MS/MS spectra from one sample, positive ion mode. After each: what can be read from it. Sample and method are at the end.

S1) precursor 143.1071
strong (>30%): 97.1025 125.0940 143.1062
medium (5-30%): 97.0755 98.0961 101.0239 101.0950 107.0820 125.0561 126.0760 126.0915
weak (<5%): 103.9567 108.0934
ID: Composition C8H15O2+; not identified further. This scan alone may not settle the call. It comes off at 162 s.

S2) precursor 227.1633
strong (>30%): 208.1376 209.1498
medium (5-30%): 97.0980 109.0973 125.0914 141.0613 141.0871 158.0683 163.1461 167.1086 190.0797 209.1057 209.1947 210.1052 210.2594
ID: Tentative composition C13H23O3+. Much of the strong signal is not assigned to this ion. It comes off at 169 s.

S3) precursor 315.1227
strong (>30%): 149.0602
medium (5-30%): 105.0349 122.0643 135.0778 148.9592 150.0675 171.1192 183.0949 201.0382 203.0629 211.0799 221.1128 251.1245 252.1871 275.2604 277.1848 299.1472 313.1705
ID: Tentatively Diethylene glycol dibenzoate, O=C(OCCOCCOC(=O)c1ccccc1)c1ccccc1 or a related isomer (C18H18O5, [M+H]+). It comes off at 182 s.
Peak formulas, by exact mass: m/z 105.0349 C7H5O+; m/z 149.0602 C9H9O2+ (C9H10O3 lost)
Ranked candidates for C18H18O5 [M+H]+: Diethylene glycol dibenzoate, O=C(OCCOCCOC(=O)c1ccccc1)c1ccccc1 (0.43); something else (0.57)

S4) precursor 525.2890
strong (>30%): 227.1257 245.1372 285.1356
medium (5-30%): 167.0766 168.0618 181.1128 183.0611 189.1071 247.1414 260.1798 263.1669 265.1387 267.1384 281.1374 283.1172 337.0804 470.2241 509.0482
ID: Tentative composition C24H45O12+. Another ion of the same compound would help confirm this. It comes off at 181 s.
Peak formulas, by exact mass: m/z 227.1257 C12H19O4+; m/z 245.1372 C12H21O5+; m/z 263.1669 C16H23O3+; m/z 267.1384 C18H19O2+; m/z 281.1374 C15H21O5+; m/z 283.1172 C14H19O6+; m/z 285.1356 C14H21O6+

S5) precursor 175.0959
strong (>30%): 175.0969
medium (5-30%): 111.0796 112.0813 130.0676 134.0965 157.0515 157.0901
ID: Composition C8H15O4+; not identified further. This scan alone may not settle the call. It comes off at 157 s.

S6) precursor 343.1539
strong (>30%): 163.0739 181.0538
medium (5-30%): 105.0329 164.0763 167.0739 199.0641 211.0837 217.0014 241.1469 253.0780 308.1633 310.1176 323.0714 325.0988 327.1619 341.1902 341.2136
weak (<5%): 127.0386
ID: Likely Di(propylene glycol) dibenzoate, CC(COCC(C)OC(=O)c1ccccc1)OC(=O)c1ccccc1 (C20H22O5, [M+H]+). It comes off at 164 s.
Peak formulas, by exact mass: m/z 105.0329 C7H5O+ benzoyl; m/z 127.0386 C6H7O3+; m/z 163.0739 C10H11O2+ (C10H12O3 lost)
Ranked candidates for C20H22O5 [M+H]+: Di(propylene glycol) dibenzoate, CC(COCC(C)OC(=O)c1ccccc1)OC(=O)c1ccccc1 (0.83); something else (0.17)

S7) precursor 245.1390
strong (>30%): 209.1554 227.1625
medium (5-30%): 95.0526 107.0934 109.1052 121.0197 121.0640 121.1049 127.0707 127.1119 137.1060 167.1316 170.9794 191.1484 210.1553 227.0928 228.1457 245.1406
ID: Tentative composition C12H21O5+. This scan alone may not settle the call. Much of the strong signal is not assigned to this ion. It comes off at 168 s.

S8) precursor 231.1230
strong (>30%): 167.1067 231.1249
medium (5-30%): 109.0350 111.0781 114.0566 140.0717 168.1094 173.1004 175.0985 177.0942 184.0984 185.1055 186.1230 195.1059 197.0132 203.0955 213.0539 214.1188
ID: Tentative composition C11H19O5+. This scan alone may not settle the call. It comes off at 156 s.

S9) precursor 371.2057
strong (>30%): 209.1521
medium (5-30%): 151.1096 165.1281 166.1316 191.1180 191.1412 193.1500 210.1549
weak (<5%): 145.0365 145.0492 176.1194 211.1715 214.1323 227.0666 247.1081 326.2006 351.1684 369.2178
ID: Tentative composition C19H31O7+. This scan alone may not settle the call. It comes off at 179 s.
Peak formulas, by exact mass: m/z 145.0492 C6H9O4+; m/z 165.1281 C11H17O+; m/z 191.1412 C13H19O+ (C6H12O6 lost); m/z 209.1521 C13H21O2+ (C6H10O5 lost); m/z 211.1715 C13H23O2+ (C6H8O5 lost)

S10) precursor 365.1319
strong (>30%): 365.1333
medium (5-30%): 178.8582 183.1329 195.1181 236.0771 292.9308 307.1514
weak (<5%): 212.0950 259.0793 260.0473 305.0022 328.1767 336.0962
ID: Tentative composition C20H22NaO5+. Another ion of the same compound would help confirm this. It comes off at 175 s.

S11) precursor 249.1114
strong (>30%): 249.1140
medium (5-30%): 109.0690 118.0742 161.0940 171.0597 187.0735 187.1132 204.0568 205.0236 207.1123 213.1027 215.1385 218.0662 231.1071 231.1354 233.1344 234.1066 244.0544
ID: Composition C14H17O4+; not identified further. This scan alone may not settle the call. Much of the strong signal is not assigned to this ion. It comes off at 162 s.

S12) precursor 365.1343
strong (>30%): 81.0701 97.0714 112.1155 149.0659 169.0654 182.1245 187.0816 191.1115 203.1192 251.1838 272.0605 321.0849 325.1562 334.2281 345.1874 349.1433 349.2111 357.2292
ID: Composition C20H22NaO5+; not identified further. Another ion of the same compound would help confirm this. It comes off at 163 s.

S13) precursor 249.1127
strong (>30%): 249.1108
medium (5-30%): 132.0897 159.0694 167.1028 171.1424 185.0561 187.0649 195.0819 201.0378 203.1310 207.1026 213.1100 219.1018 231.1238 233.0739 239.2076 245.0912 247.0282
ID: Tentative composition C14H17O4+. This scan alone may not settle the call. It comes off at 163 s.

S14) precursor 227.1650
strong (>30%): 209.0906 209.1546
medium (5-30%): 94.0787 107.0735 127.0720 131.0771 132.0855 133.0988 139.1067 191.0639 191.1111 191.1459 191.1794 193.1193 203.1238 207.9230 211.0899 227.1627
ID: Tentative composition C13H23O3+. This scan alone may not settle the call. Much of the strong signal is not assigned to this ion. It comes off at 166 s.

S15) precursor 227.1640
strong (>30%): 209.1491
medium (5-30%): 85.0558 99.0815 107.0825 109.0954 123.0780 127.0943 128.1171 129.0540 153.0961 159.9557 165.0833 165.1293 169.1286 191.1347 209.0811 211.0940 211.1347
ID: Composition C13H23O3+; not identified further. This scan alone may not settle the call. Much of the strong signal is not assigned to this ion. It comes off at 162 s.

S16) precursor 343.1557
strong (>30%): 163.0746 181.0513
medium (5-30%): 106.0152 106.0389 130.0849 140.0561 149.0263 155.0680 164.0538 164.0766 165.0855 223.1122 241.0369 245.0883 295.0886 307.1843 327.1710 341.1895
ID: Tentative composition C20H23O5+. It comes off at 178 s.
Peak formulas, by exact mass: m/z 163.0746 C10H11O2+ (C10H12O3 lost); m/z 181.0513 C9H9O4+ (C11H14O lost); m/z 223.1122 C16H15O+ (C4H8O4 lost)
Ranked candidates for C20H22O5 [M+H]+: Di(propylene glycol) dibenzoate, CC(COCC(C)OC(=O)c1ccccc1)OC(=O)c1ccccc1 (0.43); something else (0.57)

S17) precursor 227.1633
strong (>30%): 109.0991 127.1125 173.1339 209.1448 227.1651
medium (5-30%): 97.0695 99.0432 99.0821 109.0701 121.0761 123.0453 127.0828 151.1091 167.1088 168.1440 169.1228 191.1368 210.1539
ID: Tentative composition C13H23O3+. This scan alone may not settle the call. Much of the strong signal is not assigned to this ion. It comes off at 176 s.

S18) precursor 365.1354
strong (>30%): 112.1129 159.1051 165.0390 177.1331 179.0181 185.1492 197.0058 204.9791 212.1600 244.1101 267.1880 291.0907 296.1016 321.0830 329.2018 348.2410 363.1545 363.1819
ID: Fragments with one fitting formula: 112.1129 C7H14N+. It comes off at 173 s.

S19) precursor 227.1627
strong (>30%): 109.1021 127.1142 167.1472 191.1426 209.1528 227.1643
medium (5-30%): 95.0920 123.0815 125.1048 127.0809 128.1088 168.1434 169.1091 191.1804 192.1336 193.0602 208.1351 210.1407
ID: Tentative composition C13H23O3+. Much of the strong signal is not assigned to this ion. It comes off at 178 s.

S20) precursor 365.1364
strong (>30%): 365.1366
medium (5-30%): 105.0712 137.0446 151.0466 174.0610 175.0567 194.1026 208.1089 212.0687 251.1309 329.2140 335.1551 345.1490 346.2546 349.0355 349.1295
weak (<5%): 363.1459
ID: Composition C20H22NaO5+; not identified further. Another ion of the same compound would help confirm this. It comes off at 172 s.

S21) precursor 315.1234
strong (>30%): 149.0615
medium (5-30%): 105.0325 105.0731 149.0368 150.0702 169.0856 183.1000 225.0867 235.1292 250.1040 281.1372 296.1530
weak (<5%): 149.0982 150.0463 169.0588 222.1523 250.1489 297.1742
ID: C18H19O5+; most likely C18H18O5 as [M+H]+. No structure assigned. This scan alone may not settle the call. It comes off at 183 s.
Peak formulas, by exact mass: m/z 105.0325 C7H5O+; m/z 149.0615 C9H9O2+ (C9H10O3 lost); m/z 169.0856 C9H13O3+ (C9H6O2 lost); m/z 183.1000 C10H15O3+ (C8H4O2 lost)
Ranked candidates for C18H18O5 [M+H]+: 4'-Hydroxyenterolactone, O=C1OCC(Cc2ccc(O)c(O)c2)C1Cc1cccc(O)c1 (0.06); 2'-Hydroxyenterolactone, O=C1OCC(Cc2cccc(O)c2O)C1Cc1cccc(O)c1 (0.05); 6'-Hydroxyenterolactone, O=C1OCC(Cc2cc(O)ccc2O)C1Cc1cccc(O)c1 (0.04); something else (0.85)

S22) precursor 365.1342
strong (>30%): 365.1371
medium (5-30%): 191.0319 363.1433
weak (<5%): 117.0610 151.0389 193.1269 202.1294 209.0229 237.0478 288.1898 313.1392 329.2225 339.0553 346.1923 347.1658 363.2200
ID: Tentative composition C20H22NaO5+. Another ion of the same compound would help confirm this. It comes off at 164 s.

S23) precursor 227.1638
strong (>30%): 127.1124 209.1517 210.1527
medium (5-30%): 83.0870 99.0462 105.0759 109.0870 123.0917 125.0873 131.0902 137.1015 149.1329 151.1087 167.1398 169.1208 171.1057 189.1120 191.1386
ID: C13H23O3+; most likely C13H22O3 as [M+H]+. No structure assigned. It comes off at 180 s.

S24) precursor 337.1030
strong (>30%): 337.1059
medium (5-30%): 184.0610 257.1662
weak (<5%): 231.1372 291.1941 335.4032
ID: Tentative composition C18H18NaO5+. Another ion of the same compound would help confirm this. It comes off at 155 s.

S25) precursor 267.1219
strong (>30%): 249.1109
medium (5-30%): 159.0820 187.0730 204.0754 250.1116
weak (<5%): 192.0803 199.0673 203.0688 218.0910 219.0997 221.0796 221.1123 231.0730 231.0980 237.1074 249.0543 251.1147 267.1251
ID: [M+H]+ of C15H14N4O; best candidate, uncertain: fepitrizol, Cn1nc(-c2cccnc2)nc1-c1ccccc1CO. This scan alone may not settle the call. It comes off at 170 s.
Peak formulas, by exact mass: m/z 159.0820 C11H11O+ (C4H4N4 lost); m/z 249.1109 C15H13N4+ (H2O lost); m/z 267.1251 C15H15N4O+ precursor
Ranked candidates for C15H14N4O [M+H]+: fepitrizol, Cn1nc(-c2cccnc2)nc1-c1ccccc1CO (0.66); something else (0.34)

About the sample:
Organism or sample type: Homo sapiens
Mass spectrometer: maXis
Material: skin swab
Extract: 80% methanol
Clinical group: deceased
Treatment: decomposition of donor body outdoors
Method: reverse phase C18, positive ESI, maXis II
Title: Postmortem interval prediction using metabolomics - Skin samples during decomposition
